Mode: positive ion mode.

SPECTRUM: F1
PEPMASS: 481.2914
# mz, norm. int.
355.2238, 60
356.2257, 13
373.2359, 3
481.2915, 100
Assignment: Ion C28H42NaO5+, likely [M+Na]+ of C28H42O5; structure open. Class: Prenol lipids. Confidence 0.84. Observed at 7.3 min.
Structure candidates for C28H42O5 [M+Na]+, most likely first: Chaxine B, CC(C)C(C)C=CC(C)C1CCC2C(=CC(=O)OC3(C)CCC(O)CC3=O)C(=O)CCC21C, p=30%; CC(C)C(C)C=CC(C)C1CCC2C(=CC(=O)OC3CCC(C)(O)C(=O)C3)C(=O)CCC21C, p=5%; not listed, p=65%

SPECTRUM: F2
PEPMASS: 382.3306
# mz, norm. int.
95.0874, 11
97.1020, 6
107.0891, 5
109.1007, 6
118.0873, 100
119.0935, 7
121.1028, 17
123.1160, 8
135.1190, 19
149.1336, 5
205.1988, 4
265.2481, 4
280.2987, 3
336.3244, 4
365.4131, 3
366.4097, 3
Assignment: Small ions: 118.0873 C5H12NO2+, 109.1007 C8H13+, 97.1020 C7H13+. Tentative formulas, best first: C23H44NO3+ 0.79. The first would be C23H43NO3 as [M+H]+. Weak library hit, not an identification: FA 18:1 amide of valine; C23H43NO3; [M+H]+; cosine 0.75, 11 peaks. Observed at 7.6 min.

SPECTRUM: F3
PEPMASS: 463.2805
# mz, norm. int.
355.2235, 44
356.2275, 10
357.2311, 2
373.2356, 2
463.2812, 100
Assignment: Ion C28H40NaO4+, likely [M+Na]+ of C28H40O4; structure open. Confidence 0.76. Observed at 7.8 min.
Structure candidates for C28H40O4 [M+Na]+, most likely first: Jiangxienone, CC(C)C(C)C=CC(C)C1CCC2C(=CC(=O)OC3(C)CCC=CC3=O)C(=O)CCC21C, p=48%; not listed, p=52%

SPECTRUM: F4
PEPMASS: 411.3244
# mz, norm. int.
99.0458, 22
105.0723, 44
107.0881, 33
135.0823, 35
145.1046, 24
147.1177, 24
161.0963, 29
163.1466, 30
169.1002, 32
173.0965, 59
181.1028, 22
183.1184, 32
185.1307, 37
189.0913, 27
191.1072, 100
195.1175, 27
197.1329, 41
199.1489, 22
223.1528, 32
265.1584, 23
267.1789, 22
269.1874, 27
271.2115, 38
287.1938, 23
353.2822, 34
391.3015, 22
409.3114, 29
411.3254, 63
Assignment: Best ion formula, uncertain: C28H43O2+. Observed at 8.0 min.

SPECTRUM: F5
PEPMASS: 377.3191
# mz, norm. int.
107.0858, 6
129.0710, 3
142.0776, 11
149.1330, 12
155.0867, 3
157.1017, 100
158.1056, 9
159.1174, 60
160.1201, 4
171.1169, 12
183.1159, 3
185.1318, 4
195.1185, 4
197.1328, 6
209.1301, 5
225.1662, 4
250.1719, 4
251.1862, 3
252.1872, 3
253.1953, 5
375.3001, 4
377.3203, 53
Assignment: Best ion formula, uncertain: C28H41+. Confidence 0.75. Observed at 8.1 min.

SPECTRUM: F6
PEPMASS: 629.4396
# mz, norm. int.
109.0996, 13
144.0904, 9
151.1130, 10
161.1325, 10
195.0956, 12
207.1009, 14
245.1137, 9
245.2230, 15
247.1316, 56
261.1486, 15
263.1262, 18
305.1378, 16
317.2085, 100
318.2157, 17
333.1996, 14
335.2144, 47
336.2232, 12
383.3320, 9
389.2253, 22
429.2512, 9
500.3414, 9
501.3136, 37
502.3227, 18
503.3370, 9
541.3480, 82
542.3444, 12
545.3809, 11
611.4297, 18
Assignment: Precursor loses H2O to 611.4297. Small ions: 161.1325 C12H17+. Observed at 8.1 min.

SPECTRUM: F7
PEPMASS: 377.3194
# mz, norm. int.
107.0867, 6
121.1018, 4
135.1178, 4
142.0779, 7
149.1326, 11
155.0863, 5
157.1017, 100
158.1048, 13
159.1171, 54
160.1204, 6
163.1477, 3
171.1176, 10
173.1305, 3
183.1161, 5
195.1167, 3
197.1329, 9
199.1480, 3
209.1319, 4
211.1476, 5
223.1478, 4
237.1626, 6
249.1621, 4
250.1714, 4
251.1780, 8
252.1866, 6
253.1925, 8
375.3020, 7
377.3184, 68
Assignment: Best ion formula, uncertain: C28H41+. Confidence 0.75. Observed at 8.1 min.

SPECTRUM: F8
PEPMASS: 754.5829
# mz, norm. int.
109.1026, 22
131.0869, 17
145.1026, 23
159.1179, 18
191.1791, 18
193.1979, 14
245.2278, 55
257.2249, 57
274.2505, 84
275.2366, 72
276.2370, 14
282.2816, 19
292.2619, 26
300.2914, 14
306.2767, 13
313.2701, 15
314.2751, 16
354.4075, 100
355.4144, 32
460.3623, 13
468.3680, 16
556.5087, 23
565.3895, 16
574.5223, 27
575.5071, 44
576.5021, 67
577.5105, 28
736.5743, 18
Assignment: Precursor loses H2O to 736.5743, C6H12O6 to 574.5223. Best ion formula, uncertain: C43H80NO9+. Confidence 0.78. Observed at 8.5 min.

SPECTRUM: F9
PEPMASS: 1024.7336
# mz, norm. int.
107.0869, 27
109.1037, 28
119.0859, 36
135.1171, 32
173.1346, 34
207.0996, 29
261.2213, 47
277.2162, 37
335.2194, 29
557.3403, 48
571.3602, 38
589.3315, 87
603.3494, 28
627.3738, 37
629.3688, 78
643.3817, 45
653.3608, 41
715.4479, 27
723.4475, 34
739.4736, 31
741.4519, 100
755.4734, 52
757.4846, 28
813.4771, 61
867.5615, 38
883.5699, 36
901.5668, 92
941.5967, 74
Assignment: Small ions: 135.1171 C10H15+, 119.0859 C9H11+. Observed at 8.7 min.

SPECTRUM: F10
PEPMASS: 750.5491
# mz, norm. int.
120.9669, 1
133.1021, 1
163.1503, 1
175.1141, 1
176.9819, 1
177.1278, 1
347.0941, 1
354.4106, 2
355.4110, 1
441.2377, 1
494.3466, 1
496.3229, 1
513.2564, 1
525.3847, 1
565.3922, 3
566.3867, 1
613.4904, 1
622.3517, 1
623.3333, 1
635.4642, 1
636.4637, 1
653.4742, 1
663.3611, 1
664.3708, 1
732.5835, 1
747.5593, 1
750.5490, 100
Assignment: Composition C41H77NNaO9+; not identified further. A better scan would help confirm this. Observed at 8.8 min.

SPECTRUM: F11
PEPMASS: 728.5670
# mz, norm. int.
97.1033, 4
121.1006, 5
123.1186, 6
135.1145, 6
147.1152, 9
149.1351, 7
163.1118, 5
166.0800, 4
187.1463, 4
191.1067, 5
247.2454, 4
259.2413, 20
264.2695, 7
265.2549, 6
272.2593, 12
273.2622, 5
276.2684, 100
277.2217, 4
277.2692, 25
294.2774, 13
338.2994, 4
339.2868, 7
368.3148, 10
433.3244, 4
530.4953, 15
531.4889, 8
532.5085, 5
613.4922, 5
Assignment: Probably HexCer 35:2;O3, C41H77NO9, as [M+H]+. Confidence 0.89. Observed at 8.8 min.

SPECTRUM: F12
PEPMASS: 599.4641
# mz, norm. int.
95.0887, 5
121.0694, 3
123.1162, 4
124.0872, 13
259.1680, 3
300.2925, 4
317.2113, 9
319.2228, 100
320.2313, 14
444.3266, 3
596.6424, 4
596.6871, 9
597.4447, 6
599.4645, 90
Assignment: Best ion formula, uncertain: C36H64NaO5+. A better scan would help confirm this. Observed at 8.9 min.

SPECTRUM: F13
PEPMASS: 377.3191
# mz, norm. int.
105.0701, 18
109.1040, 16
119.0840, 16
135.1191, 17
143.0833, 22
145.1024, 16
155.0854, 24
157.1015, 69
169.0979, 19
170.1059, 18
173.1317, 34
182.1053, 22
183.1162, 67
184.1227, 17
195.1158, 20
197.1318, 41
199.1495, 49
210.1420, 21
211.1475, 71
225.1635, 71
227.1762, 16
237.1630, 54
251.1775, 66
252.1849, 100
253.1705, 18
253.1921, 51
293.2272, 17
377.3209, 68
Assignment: Best ion formula, uncertain: C28H41+. Confidence 0.65. Observed at 8.9 min.

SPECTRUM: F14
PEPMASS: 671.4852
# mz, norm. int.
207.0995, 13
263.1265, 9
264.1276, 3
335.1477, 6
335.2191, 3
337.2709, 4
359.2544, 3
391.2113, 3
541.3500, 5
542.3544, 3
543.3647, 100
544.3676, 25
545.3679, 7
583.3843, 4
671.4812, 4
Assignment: Unassigned. Observed at 8.9 min.

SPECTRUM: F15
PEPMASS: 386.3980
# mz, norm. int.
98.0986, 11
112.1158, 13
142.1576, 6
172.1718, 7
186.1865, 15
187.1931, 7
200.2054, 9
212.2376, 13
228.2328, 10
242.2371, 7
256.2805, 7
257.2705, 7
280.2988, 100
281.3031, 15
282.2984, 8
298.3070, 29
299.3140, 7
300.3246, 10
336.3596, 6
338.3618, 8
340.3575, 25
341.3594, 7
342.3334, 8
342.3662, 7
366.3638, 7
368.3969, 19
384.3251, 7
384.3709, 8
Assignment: Precursor loses C2H6O to 340.3575. Best ion formula, uncertain: C24H52NO2+. Much of the strong signal is not assigned to this ion. Observed at 9.0 min.

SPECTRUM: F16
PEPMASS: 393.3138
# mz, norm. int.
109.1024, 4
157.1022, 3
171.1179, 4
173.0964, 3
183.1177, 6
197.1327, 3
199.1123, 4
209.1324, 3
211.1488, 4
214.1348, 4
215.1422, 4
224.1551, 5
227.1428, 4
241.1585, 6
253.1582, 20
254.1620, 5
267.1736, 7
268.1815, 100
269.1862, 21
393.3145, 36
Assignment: Best ion formula, uncertain: C28H41O+. A better scan would help confirm this. Confidence 0.75. Observed at 9.0 min.
Structure candidates, most likely first: 1alpha,25-dihydroxyvitamin D2, C=C1C(=CC=C2CCCC3(C)C2CCC3C(C)C=CC(C)C(C)(C)O)CC(O)CC1O as [M+H-2H2O]+, p=14%; ergosta-7,9(11),22-trien-3beta,5beta,6beta-triol, CC(C)C(C)C=CC(C)C1CCC2C3=CC(O)C4(O)CC(O)CCC4(C)C3=CCC21C as [M+H-2H2O]+, p=4%; C=C(C=CC(C)C1CCC2C3=CC=C4CCCCC4(C)C3CCC21C)C(C)C=O as [M+H]+, p=3%; not listed, p=79%

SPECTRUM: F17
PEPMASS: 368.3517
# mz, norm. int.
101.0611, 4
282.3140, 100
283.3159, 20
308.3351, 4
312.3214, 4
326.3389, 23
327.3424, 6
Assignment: Best ion formula, uncertain: C23H46NO2+. A better scan would help confirm this. Observed at 9.0 min.

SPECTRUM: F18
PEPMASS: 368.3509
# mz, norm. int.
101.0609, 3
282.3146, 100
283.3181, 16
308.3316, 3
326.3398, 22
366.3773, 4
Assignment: Best ion formula, uncertain: C23H46NO2+. A better scan would help confirm this. Confidence 0.80. Observed at 9.1 min.

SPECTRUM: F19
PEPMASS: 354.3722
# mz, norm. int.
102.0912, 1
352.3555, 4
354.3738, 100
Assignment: Best ion formula, uncertain: C23H48NO+. Observed at 9.1 min.

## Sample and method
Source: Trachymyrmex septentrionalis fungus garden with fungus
MS platform: maXis
Study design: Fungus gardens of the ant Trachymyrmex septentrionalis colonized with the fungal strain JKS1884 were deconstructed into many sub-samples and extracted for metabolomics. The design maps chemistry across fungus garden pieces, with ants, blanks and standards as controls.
Run details: material: fungus garden; extract: dichloromethane-methanol 2:1; method: C18 reverse phase, ESI positive, maXis Q-TOF; strain: JKS1884
Title: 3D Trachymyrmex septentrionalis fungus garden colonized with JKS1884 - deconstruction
